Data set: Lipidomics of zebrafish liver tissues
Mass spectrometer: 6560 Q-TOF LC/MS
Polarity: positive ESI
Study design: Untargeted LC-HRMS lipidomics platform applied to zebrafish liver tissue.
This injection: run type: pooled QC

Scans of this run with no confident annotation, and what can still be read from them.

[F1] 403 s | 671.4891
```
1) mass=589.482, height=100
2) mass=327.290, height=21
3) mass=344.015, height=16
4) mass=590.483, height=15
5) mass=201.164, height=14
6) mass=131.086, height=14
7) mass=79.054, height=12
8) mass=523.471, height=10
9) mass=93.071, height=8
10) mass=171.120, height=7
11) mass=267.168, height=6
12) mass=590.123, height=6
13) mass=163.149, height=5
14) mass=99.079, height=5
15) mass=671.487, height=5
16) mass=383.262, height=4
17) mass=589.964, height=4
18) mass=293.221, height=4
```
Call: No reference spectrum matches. No confident formula. Fragments with one fitting formula: 163.149 C12H19+, 131.086 C10H11+, 93.071 C7H9+, 79.054 C6H7+.

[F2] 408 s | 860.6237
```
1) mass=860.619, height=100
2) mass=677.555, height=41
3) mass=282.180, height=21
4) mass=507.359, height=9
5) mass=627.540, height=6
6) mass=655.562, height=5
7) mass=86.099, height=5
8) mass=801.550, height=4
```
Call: C50H87NO8P+; most likely C50H87NO8P as [M]+. No structure assigned. Class: Glycerophospholipids.
Assigned peaks: 507.359: C30H52O4P+; 655.562: C43H75O4+; 860.619: C50H87NO8P+ precursor

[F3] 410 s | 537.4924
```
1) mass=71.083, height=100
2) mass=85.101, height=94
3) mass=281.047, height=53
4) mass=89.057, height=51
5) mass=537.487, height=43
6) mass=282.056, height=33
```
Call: Tentative composition C34H65O4+.
